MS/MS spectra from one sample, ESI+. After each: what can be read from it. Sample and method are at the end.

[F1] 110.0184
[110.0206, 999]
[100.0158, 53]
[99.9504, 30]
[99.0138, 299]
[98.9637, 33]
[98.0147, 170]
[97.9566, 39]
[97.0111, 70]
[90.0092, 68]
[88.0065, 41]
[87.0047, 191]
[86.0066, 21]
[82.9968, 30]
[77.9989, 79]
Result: Probably not a sample metabolite as such: magnesium adduct ion, MgC2H7O2Na+. This scan alone may not settle the call. Elutes at 10.0 min.

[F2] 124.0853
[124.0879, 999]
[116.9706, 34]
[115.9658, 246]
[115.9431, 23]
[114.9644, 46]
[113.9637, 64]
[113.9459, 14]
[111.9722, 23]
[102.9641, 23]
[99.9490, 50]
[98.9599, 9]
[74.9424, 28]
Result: Ion formula probably C6H10N3+. This scan alone may not settle the call. Elutes at 10.0 min.

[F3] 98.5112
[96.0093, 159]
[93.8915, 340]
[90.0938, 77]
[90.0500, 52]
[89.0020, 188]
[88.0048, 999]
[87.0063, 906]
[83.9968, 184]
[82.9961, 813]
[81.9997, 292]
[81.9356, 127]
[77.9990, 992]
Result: No annotation. Elutes at 10.0 min.

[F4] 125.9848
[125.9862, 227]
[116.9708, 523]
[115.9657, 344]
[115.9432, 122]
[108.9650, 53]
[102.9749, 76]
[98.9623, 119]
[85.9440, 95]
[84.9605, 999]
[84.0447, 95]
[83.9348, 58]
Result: Likely inorganic or metal-containing ion. Elutes at 10.0 min.

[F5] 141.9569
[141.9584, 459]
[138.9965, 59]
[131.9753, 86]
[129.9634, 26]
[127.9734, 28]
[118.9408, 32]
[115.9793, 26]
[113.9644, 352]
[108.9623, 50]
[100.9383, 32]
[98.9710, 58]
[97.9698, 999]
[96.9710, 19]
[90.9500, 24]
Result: Likely inorganic or metal-containing ion. Elutes at 10.0 min.

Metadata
Mass spectrometer: maXis
Preparation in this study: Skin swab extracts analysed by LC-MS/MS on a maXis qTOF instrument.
Run type: pooled QC
Title: skin swabs
